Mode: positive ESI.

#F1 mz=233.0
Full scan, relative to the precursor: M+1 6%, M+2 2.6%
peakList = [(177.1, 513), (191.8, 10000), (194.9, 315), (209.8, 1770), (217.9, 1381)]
Likely inorganic or metal-containing ion. This scan alone may not settle the call. Observed at 19.1 min. Energy setting: 35.

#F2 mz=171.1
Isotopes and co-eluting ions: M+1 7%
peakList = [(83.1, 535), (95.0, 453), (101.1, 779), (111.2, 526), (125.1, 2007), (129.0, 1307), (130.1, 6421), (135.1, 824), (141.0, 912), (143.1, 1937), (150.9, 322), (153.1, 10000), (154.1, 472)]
Tentative composition C9H19N2O+. This scan alone may not settle the call. Observed at 20.0 min. Energy setting: 35.

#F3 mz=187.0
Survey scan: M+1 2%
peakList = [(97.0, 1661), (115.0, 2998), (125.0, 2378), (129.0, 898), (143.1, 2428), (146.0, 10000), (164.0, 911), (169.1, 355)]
Likely inorganic or metal-containing ion. This scan alone may not settle the call. Observed at 19.6 min. Energy setting: 35.

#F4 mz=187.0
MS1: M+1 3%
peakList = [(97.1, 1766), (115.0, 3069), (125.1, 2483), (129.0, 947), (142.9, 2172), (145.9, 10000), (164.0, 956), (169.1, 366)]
Likely inorganic or metal-containing ion. This scan alone may not settle the call. Observed at 19.4 min. Energy setting: 35.

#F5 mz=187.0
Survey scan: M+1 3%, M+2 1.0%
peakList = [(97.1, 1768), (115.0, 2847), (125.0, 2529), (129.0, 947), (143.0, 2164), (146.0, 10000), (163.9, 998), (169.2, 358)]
Likely inorganic or metal-containing ion. This scan alone may not settle the call. Observed at 19.7 min. Energy setting: 35.

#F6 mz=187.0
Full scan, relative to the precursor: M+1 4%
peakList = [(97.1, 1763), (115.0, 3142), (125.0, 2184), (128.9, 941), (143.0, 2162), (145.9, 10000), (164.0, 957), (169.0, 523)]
Likely inorganic or metal-containing ion. This scan alone may not settle the call. Observed at 19.6 min. Energy setting: 35.

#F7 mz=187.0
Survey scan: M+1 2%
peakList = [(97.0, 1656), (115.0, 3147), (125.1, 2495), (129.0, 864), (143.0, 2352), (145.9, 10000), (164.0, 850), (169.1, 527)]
Likely inorganic or metal-containing ion. This scan alone may not settle the call. Observed at 19.1 min. Energy setting: 35.

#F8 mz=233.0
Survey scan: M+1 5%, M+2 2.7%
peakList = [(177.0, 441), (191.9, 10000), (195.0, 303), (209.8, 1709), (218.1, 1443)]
Likely inorganic or metal-containing ion. Observed at 19.0 min. Energy setting: 35.

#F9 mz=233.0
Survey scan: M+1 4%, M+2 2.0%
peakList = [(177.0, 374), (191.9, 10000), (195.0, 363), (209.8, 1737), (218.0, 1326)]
Likely inorganic or metal-containing ion. Observed at 19.1 min. Energy setting: 35.

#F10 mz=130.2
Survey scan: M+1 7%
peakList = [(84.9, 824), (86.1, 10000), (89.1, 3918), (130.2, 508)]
Tentative composition C8H20N+. Observed at 19.1 min. Energy setting: 35.

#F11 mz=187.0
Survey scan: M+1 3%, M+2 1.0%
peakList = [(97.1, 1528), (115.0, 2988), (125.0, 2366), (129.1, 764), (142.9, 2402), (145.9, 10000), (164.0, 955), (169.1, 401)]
Likely inorganic or metal-containing ion. This scan alone may not settle the call. Observed at 20.0 min. Energy setting: 35.

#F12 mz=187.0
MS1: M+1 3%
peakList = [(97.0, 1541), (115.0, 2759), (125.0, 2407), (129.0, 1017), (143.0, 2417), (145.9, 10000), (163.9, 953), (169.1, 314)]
Likely inorganic or metal-containing ion. This scan alone may not settle the call. Observed at 19.9 min. Energy setting: 35.

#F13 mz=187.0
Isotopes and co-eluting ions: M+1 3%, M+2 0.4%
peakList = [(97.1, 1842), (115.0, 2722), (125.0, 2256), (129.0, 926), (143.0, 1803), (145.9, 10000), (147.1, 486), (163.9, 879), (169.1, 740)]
Likely inorganic or metal-containing ion. This scan alone may not settle the call. Observed at 19.4 min. Energy setting: 35.

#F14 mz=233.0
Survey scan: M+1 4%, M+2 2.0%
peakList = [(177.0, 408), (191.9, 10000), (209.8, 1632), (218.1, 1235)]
Likely inorganic or metal-containing ion. This scan alone may not settle the call. Observed at 19.1 min. Energy setting: 35.

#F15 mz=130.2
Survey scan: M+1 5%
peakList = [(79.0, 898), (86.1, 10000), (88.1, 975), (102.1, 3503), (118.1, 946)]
Tentative composition C8H20N+. Observed at 19.1 min. Energy setting: 35.

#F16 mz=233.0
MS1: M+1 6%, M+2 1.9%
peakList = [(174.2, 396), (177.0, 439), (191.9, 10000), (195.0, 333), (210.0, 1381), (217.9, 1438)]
Likely inorganic or metal-containing ion. Observed at 19.3 min. Energy setting: 35.

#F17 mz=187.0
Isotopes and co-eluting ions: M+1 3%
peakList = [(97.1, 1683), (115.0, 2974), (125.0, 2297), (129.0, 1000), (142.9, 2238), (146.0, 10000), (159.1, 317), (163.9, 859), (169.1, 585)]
Likely inorganic or metal-containing ion. This scan alone may not settle the call. Observed at 19.5 min. Energy setting: 35.

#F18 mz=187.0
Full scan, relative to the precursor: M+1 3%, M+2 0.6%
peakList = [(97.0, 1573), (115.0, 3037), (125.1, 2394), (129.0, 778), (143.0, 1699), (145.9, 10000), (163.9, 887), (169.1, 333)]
Likely inorganic or metal-containing ion. This scan alone may not settle the call. Observed at 19.9 min. Energy setting: 35.

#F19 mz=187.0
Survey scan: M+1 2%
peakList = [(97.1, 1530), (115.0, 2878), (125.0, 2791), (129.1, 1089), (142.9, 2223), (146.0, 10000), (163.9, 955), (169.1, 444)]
Likely inorganic or metal-containing ion. This scan alone may not settle the call. Observed at 19.7 min. Energy setting: 35.

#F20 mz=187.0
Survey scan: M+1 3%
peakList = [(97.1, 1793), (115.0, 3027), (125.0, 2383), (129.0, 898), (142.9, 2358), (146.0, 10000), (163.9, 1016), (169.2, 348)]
Likely inorganic or metal-containing ion. Observed at 20.0 min. Energy setting: 35.

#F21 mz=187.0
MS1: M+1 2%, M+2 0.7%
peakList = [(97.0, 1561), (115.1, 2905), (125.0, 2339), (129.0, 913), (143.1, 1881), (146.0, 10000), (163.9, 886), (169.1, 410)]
Likely inorganic or metal-containing ion. This scan alone may not settle the call. Observed at 19.7 min. Energy setting: 35.

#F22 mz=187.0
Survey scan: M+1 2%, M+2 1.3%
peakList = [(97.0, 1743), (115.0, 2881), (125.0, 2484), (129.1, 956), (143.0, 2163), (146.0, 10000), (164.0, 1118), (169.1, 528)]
Likely inorganic or metal-containing ion. This scan alone may not settle the call. Observed at 19.6 min. Energy setting: 35.

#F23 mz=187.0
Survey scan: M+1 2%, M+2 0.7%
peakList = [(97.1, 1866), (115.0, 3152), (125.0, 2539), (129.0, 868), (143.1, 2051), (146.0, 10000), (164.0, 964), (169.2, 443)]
Likely inorganic or metal-containing ion. This scan alone may not settle the call. Observed at 19.0 min. Energy setting: 35.

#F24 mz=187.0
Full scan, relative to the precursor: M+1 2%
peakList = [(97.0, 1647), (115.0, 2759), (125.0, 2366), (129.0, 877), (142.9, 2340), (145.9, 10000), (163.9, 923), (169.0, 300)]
Likely inorganic or metal-containing ion. Observed at 19.5 min. Energy setting: 35.

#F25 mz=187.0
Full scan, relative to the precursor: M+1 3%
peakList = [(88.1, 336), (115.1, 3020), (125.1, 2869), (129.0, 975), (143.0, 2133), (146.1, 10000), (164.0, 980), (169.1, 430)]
Likely inorganic or metal-containing ion. This scan alone may not settle the call. Observed at 19.9 min. Energy setting: 35.

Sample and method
Listed for the study as a whole: Physcomitrium patens, blank sample
Mass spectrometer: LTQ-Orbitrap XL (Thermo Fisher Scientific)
This injection: strain: Gransden; tissue: gametophore; treatment: control; organism: Physcomitrium patens
Project: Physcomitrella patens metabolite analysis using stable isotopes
